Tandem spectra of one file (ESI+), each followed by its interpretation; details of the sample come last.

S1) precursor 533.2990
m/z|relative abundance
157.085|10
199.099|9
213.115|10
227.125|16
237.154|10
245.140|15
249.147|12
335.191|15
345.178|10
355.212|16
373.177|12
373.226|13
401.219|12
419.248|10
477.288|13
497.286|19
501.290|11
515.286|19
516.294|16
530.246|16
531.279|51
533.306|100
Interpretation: Losses from the precursor: H2O to 515.286. RT = 3.6 min

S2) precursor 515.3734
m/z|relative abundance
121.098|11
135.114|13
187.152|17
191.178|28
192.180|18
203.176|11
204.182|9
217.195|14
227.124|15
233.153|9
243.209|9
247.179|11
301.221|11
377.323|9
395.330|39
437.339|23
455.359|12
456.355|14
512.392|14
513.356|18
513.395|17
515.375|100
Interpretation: Tentative composition C32H51O5+. RT = 5.6 min

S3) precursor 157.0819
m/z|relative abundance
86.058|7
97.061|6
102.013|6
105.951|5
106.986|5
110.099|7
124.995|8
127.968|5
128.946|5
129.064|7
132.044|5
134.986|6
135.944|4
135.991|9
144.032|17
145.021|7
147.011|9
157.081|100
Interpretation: Losses from the precursor: C2H4O2 to 97.061. Low-mass fragments fit 86.058 C4H8NO+. RT = 0.4 min

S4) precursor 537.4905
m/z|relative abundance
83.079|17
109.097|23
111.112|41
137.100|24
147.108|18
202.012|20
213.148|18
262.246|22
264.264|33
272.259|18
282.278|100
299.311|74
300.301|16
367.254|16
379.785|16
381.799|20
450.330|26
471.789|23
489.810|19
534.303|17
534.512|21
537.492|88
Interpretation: Tentative composition C34H65O4+. This ion alone may not settle the call. Much of the strong signal is not assigned to this ion. RT = 6.9 min

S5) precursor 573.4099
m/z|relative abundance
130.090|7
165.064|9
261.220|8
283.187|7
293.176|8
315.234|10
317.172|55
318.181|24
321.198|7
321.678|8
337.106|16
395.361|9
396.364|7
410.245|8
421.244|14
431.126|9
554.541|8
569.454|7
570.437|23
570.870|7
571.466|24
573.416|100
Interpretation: Tentative composition C33H58NaO6+. A better scan would help confirm this. RT = 6.2 min

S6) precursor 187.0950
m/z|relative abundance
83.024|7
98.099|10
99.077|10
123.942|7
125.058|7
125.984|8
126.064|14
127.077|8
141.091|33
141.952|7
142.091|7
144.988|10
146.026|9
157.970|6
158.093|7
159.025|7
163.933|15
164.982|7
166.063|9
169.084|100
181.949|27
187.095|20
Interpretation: Tentative composition C9H15O4+. This ion alone may not settle the call. Estimated probability 0.66. RT = 1.2 min.
Assigned peaks: 187.095 precursor; 169.084 C9H13O3+ loss of H2O; 141.091 C8H13O2+ loss of CH2O2; 125.058 C7H9O2+ loss of C2H6O2

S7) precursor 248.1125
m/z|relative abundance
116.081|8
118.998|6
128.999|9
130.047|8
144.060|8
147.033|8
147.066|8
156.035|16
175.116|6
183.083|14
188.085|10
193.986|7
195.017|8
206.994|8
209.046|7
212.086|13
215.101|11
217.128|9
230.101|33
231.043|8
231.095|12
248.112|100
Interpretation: Tentative composition C10H18NO6+. This ion alone may not settle the call. RT = 0.3 min

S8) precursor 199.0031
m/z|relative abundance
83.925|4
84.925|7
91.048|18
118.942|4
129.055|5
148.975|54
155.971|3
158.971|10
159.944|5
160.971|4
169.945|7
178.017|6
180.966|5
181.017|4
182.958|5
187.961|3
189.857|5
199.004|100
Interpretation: Likely inorganic or metal-containing ion. A better scan would help confirm this. Estimated probability 0.78. RT = 7.5 min

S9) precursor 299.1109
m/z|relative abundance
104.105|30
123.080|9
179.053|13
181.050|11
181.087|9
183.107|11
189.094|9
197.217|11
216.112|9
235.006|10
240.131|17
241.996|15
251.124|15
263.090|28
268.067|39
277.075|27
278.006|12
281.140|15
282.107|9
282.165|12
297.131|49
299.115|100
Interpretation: Losses from the precursor: CH5N to 268.067, 2 H2O to 263.090, C6H8O6 to 123.080. RT = 2.2 min

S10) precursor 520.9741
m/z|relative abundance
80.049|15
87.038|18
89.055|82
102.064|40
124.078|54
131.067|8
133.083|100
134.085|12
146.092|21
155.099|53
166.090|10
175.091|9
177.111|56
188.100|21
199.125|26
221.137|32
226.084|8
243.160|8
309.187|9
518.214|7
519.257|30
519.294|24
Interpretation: Low-mass fragments fit 80.049 C5H6N+. RT = 3.1 min

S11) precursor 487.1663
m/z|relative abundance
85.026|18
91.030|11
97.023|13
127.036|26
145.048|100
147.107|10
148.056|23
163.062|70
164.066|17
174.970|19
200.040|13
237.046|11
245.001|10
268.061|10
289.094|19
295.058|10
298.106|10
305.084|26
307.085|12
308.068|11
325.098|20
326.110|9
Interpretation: Ion formula C18H31O15+; adduct and structure open. RT = 0.3 min

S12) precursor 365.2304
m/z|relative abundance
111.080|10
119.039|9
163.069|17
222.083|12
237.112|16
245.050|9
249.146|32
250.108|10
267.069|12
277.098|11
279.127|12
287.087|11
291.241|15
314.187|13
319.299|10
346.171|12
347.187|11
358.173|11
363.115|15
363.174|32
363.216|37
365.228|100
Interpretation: Tentative composition C19H34NaO5+. The call may need more than this one scan. RT = 4.1 min

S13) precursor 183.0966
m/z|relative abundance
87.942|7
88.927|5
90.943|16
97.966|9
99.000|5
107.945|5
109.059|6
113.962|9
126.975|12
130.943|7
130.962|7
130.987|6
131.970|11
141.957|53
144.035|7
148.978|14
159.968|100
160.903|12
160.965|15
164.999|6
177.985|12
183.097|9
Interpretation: Likely inorganic or metal-containing ion. Estimated probability 0.80. RT = 0.2 min

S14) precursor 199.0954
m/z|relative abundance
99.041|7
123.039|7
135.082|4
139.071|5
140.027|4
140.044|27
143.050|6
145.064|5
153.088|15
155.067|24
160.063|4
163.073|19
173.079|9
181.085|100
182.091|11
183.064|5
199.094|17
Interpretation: Tentative composition C10H15O4+. Estimated probability 0.60. RT = 2.3 min.
Assigned peaks: 199.094 precursor; 183.064 C9H11O4+ loss of CH4; 181.085 C10H13O3+ loss of H2O; 173.079 C8H13O4+ loss of C2H2; 145.064 C10H9O+ loss of 3 H2O

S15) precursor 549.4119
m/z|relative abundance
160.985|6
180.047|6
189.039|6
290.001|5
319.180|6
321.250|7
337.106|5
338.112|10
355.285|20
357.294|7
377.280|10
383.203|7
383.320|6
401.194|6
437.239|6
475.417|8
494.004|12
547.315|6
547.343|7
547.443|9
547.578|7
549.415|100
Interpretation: Tentative composition C31H58NaO6+. A better scan would help confirm this. RT = 7.1 min

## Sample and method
Organism: Homo sapiens
Mass spectrometer: maXis
Study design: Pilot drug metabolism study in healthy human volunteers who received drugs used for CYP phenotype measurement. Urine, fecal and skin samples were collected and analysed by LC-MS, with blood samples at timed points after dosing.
Clinical group: healthy
Material: skin
Study: DrugMetabolism
